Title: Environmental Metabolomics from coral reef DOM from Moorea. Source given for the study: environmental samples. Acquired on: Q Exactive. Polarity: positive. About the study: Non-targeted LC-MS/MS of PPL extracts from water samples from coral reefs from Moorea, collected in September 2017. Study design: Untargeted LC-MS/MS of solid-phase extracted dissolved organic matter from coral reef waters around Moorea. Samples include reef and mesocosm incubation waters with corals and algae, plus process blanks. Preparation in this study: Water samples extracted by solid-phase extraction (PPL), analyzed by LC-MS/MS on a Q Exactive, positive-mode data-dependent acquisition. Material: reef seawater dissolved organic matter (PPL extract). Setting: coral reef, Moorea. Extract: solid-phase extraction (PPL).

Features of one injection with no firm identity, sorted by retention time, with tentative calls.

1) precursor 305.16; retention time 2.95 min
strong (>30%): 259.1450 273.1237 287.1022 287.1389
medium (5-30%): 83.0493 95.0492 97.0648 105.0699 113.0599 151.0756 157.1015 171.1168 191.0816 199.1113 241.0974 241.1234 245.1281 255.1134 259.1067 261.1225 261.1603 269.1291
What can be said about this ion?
By mass alone: 113.0599 C6H9O2+, 105.0699 C8H9+, 97.0648 C6H9O+, 95.0492 C6H7O+, 83.0493 C5H7O+.

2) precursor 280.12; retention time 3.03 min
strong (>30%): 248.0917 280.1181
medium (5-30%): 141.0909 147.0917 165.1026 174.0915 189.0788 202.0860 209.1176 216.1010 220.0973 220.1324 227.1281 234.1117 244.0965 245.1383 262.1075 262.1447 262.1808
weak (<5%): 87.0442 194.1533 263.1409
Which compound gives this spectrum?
By mass alone: 165.1026 C9H13N2O+, 147.0917 C9H11N2+, 141.0909 C8H13O2+, 87.0442 C4H7O2+.

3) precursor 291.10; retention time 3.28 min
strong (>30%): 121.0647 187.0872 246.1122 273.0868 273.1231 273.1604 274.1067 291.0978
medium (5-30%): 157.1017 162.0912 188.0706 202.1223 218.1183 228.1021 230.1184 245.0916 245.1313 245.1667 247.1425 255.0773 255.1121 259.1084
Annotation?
By mass alone: 157.1017 C12H13+, 121.0647 C8H9O+.

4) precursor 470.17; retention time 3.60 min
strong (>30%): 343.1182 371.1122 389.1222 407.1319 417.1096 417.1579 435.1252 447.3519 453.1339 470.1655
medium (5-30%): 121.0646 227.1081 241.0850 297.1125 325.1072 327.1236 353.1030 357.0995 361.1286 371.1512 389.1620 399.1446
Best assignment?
By mass alone: 121.0646 C8H9O+.

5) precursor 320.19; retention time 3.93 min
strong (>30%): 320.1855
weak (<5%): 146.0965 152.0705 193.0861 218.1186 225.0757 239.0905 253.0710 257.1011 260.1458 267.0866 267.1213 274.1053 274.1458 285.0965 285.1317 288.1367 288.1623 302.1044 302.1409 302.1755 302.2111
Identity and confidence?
By mass alone: 146.0965 C10H12N+.

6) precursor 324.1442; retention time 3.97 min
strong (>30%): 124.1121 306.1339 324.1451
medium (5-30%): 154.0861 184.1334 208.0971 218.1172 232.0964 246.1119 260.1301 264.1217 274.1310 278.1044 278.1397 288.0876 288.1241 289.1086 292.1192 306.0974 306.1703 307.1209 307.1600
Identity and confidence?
By mass alone: 154.0861 C8H12NO2+, 124.1121 C8H14N+.

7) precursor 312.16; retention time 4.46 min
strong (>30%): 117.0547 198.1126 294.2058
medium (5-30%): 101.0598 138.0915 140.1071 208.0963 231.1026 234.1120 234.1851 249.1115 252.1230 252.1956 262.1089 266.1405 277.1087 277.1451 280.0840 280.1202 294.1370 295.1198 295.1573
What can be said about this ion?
By mass alone: 140.1071 C8H14NO+, 138.0915 C8H12NO+, 117.0547 C5H9O3+, 101.0598 C5H9O2+.

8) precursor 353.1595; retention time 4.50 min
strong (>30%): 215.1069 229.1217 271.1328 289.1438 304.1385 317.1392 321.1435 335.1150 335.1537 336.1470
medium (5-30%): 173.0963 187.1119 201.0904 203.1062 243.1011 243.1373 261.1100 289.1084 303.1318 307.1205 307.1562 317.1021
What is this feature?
No confident match or formula.
